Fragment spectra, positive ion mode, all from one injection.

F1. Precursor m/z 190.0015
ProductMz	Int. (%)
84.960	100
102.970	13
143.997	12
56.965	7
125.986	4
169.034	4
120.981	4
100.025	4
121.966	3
Likely inorganic or metal-containing ion. Estimated probability 0.80. RT 0.5 min.

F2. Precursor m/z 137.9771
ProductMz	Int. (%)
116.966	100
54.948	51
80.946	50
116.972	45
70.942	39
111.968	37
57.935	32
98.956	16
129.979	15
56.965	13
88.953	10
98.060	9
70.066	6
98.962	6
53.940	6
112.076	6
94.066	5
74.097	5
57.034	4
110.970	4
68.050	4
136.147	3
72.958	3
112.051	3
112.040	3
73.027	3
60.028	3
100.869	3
Likely inorganic or metal-containing ion. Estimated probability 0.80. RT 0.4 min.

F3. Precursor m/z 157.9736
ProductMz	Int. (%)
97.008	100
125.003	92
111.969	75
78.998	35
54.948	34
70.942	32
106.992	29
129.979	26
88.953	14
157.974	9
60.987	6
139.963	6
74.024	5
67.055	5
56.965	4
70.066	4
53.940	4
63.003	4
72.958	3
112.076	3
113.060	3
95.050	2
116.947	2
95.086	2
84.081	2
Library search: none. No confident formula. Mass differences fit CO to 129.979, CH2O2 to 111.969. RT 1.3 min.

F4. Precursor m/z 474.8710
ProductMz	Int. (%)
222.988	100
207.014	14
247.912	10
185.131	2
Likely inorganic or metal-containing ion. Estimated probability 0.80. RT 1.9 min.

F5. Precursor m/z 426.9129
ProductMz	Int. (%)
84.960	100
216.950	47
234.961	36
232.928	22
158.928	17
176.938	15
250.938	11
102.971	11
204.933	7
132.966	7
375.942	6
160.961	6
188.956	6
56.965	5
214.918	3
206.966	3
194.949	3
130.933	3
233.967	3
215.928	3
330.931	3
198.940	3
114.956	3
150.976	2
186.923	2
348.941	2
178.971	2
Likely inorganic or metal-containing ion. Estimated probability 0.80. RT 1.7 min.

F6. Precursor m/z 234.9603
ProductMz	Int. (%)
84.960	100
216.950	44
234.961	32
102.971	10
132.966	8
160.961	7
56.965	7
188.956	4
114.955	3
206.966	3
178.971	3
Likely inorganic or metal-containing ion. Estimated probability 0.80. RT 1.4 min.

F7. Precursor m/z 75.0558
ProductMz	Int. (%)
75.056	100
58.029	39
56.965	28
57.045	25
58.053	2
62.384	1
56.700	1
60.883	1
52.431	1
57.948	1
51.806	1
Best ion formula, uncertain: C2H7N2O+. Estimated probability 0.83. RT 0.4 min.
Chance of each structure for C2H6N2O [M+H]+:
- Acethydrazide, CC(=O)NN 0.11
- 1-hydroxyaziridin-2-amine, NC1CN1O 0.11
- Methylurea, CNC(N)=O 0.06
- 3-aminoaziridin-2-ol, NC1NC1O 0.06
- none of these 0.66
Fragment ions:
- 75.056 = C2H7N2O+ (precursor)
- 58.029 = C2H4NO+ (loss of NH3)
- 57.045 = C2H5N2+ (loss of H2O)

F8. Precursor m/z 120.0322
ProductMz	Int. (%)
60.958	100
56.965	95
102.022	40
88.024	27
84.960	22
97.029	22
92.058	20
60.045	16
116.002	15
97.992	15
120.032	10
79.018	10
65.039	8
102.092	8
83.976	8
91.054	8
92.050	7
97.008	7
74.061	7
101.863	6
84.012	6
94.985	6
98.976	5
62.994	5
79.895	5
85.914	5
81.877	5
Likely calcium adduct ion: CaC2H10NO2+. Estimated probability 0.66. RT 1.5 min.

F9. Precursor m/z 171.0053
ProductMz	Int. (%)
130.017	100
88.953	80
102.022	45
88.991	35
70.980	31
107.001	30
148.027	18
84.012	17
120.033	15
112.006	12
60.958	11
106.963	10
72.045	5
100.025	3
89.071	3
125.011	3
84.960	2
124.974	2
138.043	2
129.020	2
Likely calcium adduct ion: CaC2H8N2O3Na+. Estimated probability 0.55. RT 1.4 min.

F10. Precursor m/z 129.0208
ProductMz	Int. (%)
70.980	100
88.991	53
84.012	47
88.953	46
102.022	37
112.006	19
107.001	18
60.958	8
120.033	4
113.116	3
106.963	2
Likely calcium adduct ion: CaC2H7N3O+. Estimated probability 0.54. RT 1.5 min.

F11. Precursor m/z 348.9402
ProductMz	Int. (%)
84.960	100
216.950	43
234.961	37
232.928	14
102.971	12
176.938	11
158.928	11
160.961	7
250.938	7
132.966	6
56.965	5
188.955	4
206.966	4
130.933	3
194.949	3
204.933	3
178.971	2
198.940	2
Likely inorganic or metal-containing ion. Estimated probability 0.80. RT 1.7 min.

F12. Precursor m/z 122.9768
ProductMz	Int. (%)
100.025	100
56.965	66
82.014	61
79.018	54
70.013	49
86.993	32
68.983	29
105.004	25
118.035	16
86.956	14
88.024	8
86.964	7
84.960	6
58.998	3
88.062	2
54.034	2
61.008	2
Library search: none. No confident formula. Mass differences fit 2 H2O to 86.956. RT 1.6 min.

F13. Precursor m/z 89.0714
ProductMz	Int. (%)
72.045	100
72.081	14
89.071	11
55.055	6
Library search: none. No confident formula. Mass differences fit NH3 to 72.045. Small ions: 72.045 C3H6NO+. RT 0.9 min.

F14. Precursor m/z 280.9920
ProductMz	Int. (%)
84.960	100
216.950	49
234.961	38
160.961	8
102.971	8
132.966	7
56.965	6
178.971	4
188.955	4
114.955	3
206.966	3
Likely inorganic or metal-containing ion. Estimated probability 0.80. RT 1.4 min.

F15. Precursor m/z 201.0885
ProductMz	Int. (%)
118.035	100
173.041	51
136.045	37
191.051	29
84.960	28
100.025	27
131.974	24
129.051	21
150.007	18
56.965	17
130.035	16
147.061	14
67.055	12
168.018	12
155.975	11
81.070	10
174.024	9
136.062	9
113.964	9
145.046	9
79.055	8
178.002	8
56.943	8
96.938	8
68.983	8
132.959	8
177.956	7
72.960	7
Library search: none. No confident formula. Small ions: 81.070 C6H9+, 79.055 C6H7+, 67.055 C5H7+. RT 1.9 min.

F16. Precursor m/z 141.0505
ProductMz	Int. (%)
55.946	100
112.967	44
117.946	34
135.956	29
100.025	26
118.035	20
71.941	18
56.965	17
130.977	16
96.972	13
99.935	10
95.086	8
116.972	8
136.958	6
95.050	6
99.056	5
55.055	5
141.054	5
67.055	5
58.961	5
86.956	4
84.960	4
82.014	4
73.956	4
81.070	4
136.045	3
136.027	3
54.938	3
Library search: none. No confident formula. Small ions: 55.055 C4H7+. RT 1.5 min.

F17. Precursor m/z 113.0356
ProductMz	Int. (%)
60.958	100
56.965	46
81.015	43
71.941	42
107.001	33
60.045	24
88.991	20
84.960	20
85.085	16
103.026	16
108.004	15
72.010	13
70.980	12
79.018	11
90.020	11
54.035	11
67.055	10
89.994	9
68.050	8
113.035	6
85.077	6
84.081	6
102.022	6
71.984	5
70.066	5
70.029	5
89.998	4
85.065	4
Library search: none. No confident formula. Small ions: 54.035 C3H4N+. RT 1.6 min.

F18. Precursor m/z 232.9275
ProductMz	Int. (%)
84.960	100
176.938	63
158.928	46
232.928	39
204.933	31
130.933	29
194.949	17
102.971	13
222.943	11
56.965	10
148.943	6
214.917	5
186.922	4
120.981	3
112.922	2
Likely inorganic or metal-containing ion. Estimated probability 0.80. RT 1.7 min.

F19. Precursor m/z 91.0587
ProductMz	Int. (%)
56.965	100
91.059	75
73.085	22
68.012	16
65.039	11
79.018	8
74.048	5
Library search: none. No confident formula. RT 1.9 min.

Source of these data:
Sample origin: Arabidopsis thaliana
Acquired on: Q Exactive
Extract: methanol-water (1:1)
Treatment: wounding
Method: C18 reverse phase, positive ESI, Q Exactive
Setting: far-red enriched light
Material: leaves
Genotype: wild type (Col)
Time: 1 h after wounding
Project: Athaliana WT mutant 0-6h positive mode
MassIVE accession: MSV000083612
